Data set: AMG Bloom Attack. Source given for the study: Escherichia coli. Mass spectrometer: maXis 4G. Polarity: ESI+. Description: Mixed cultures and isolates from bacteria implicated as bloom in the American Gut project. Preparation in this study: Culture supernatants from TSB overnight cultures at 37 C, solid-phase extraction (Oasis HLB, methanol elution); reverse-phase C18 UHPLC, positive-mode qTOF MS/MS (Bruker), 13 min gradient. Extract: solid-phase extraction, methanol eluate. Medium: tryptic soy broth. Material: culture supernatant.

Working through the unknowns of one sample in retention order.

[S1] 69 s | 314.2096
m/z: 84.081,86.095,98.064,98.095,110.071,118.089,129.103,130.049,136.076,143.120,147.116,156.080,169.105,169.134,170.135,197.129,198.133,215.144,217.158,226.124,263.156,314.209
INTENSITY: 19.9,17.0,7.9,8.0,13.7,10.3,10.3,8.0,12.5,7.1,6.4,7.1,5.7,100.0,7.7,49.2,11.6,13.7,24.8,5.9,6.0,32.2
Best ion formula, uncertain: C15H28N3O4+. Likely class: Carboxylic acids and derivatives. Confidence 0.68.
Annotated peaks: 84.081 C5H10N+; 86.095 C5H12N+; 98.095 C6H12N+; 110.071 C5H8N3+; 129.103 C6H13N2O+; 130.049 C5H8NO3+; 136.076 C8H10NO+; 147.116 C11H15+; 156.080 C11H10N+; 169.134 C9H17N2O+; 197.129 C10H17N2O2+; 314.209 C15H28N3O4+ precursor
Possible structures for C15H27N3O4 [M+H]+ (probability): Pro-Val-Val, CC(C)C(NC(=O)C(NC(=O)C1CCCN1)C(C)C)C(=O)O 0.44; something else 0.56

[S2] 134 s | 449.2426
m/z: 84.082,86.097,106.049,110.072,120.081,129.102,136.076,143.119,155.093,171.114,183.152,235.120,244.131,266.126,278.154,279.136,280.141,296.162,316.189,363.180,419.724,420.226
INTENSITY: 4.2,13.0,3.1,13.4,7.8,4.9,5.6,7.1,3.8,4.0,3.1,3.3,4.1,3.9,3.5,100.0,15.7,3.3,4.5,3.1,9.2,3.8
Likely formula C22H32N4O6 ([M+H]+, ion C22H33N4O6+). Confidence 0.79.
Annotated peaks: 84.082 C5H10N+; 86.097 C5H12N+; 110.072 C5H8N3+; 120.081 C8H10N+; 129.102 C6H13N2O+; 136.076 C8H10NO+; 143.119 C7H15N2O+; 171.114 C8H15N2O2+

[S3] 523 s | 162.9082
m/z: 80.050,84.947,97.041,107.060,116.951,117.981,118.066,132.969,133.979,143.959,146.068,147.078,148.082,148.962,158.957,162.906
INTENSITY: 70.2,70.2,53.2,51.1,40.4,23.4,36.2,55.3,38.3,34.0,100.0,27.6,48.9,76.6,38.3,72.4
No confident formula. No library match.

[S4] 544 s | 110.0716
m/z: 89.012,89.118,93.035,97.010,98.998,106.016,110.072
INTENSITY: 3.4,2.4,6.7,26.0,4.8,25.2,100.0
Best ion formula, uncertain: C5H8N3+.

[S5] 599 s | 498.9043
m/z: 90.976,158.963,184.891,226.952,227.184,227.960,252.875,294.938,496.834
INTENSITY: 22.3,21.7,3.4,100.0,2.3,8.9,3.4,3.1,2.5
Likely inorganic or metal-containing ion. Confidence 0.80.

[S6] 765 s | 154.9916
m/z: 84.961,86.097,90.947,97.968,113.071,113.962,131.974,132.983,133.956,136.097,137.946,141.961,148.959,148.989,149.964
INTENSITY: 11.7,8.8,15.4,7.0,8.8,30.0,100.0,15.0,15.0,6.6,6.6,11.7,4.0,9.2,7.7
Likely inorganic or metal-containing ion. A better scan would help confirm this. Confidence 0.72.
